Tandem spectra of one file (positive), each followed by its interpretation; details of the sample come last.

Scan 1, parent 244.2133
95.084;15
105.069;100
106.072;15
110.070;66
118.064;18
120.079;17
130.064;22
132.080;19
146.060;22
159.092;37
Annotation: Unknown. RT 4.9 min.

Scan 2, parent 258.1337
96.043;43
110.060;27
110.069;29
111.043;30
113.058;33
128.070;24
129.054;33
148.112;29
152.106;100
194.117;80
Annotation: The ion is C12H20NO5+. This scan alone may not settle the call. (p = 0.94). RT 4.9 min.
Assigned peaks: 96.043 = C5H6NO+; 110.060 = C6H8NO+; 111.043 = C6H7O2+; 113.058 = C6H9O2+; 128.070 = C6H10NO2+; 129.054 = C6H9O3+; 148.112 = C10H14N+; 152.106 = C9H14NO+; 194.117 = C11H16NO2+ (CH2O2 + H2O lost)

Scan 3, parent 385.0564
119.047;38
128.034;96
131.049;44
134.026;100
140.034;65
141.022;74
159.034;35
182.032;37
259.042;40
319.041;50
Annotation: Tentative formulas, best first: C17H13N4O5S+, score 0.21. RT 4.3 min.

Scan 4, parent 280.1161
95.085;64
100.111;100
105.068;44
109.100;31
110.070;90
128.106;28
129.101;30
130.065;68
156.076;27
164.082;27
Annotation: Low-mass fragments fit 100.111 C6H14N+. RT 4.9 min.

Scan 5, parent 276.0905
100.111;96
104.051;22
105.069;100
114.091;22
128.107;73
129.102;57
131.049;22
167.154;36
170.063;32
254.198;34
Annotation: Low-mass fragments fit 100.111 C6H14N+. RT 4.7 min.

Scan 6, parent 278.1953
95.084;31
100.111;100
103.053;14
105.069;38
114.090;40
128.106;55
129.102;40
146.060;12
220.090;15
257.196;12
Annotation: Tentative formulas, best first: C13H28NO5+, score 0.12. Low-mass fragments fit 100.111 C6H14N+. RT 4.9 min.

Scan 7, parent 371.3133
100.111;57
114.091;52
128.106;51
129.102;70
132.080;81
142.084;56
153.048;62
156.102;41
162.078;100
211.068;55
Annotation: Low-mass fragments fit 100.111 C6H14N+. RT 4.9 min.

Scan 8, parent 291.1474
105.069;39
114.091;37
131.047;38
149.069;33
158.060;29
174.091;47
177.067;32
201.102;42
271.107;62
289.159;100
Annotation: Unassigned. RT 4.4 min.

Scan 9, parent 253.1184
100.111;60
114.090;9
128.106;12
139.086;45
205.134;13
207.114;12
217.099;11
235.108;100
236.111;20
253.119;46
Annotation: Tentative formulas, best first: C12H17N2O4+, score 0.69. If right, neutral C12H16N2O4, [M+H]+. If C12H17N2O4+: peaks explained: 235.108 C12H15N2O3+, 207.114 C11H15N2O2+, 139.086 C7H11N2O+, 128.106 C7H14NO+, 114.090 C6H12NO+, 100.111 C6H14N+. Mass differences fit H2O to 235.108, 2 H2O to 217.099, CH2O2 to 207.114. RT 4.7 min.

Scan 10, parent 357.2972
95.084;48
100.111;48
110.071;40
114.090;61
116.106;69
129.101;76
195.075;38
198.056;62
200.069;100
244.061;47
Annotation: Low-mass fragments fit 100.111 C6H14N+. RT 5.0 min.

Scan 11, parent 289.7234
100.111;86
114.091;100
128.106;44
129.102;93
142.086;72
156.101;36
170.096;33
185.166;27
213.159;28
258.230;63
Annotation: No annotation. RT 5.1 min.

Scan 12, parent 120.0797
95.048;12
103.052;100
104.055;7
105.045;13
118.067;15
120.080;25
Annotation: The ion is C8H10N+. This scan alone may not settle the call. (p = 0.98). RT 4.6 min.
Assigned peaks: 103.052 = C8H7+ (NH3 lost); 120.080 = C8H10N+ precursor

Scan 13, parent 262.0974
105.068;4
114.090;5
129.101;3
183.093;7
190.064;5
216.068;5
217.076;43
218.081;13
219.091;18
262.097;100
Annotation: Tentative composition C16H12N3O+. (p = 0.57). RT 4.4 min.
Assigned peaks: 190.064 = C14H8N+ (C2H4N2O lost); 217.076 = C15H9N2+ (CH3NO lost); 219.091 = C15H11N2+ (HNCO lost); 262.097 = C16H12N3O+ precursor

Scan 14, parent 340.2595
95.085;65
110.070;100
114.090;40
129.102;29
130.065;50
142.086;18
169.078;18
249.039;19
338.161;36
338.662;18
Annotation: Not annotated. RT 5.0 min.

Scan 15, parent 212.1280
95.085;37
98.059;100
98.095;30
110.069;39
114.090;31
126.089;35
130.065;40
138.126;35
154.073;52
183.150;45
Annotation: Tentative composition C11H18NO3+. (p = 0.59). RT 4.9 min.
Assigned peaks: 95.085 = C7H11+; 98.059 = C5H8NO+; 98.095 = C6H12N+; 114.090 = C6H12NO+ (C5H6O2 lost); 126.089 = C7H12NO+ (C4H6O2 lost); 130.065 = C9H8N+ (C2H10O3 lost); 138.126 = C9H16N+ (C2H2O3 lost)

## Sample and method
Species: Photorhabdus or Xenorhabdus
MS platform: impact
Preparation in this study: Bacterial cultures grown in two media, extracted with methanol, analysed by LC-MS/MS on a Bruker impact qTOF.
Extract: methanol
Method: Bruker impact qTOF LC-MS/MS
Material: bacterial culture extract
Project: PhotoXeno Thai screen
